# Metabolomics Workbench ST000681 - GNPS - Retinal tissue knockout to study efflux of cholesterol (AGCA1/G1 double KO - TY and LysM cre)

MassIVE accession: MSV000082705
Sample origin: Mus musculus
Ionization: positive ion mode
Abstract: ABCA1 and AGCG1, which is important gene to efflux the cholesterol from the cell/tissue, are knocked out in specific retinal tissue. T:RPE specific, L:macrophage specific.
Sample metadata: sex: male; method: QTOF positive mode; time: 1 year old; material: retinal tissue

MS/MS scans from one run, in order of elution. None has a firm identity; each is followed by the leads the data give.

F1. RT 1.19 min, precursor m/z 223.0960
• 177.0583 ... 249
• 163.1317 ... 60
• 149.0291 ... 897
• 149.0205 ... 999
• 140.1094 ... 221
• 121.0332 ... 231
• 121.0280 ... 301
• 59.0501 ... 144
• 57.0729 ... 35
Best ion formula, uncertain: C12H15O4+. Some main peaks are unassigned, so the spectrum may be mixed.

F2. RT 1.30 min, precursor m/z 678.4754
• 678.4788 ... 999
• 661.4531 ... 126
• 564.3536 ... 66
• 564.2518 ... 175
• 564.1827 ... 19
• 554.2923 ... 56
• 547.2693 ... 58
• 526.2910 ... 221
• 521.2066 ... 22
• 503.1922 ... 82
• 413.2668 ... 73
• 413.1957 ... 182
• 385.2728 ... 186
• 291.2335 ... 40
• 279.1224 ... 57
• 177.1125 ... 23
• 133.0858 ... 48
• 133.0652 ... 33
Best ion formula, uncertain: C35H68NO11+. This scan alone may not settle the call.

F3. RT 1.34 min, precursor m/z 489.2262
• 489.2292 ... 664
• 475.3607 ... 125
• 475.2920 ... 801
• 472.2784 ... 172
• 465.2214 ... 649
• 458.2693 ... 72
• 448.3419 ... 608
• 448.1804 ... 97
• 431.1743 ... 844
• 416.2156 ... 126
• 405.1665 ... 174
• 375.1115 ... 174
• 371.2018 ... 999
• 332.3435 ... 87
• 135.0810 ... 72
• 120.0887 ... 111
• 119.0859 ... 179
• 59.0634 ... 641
Low-mass fragments fit 135.0810 C9H11O+, 119.0859 C9H11+.
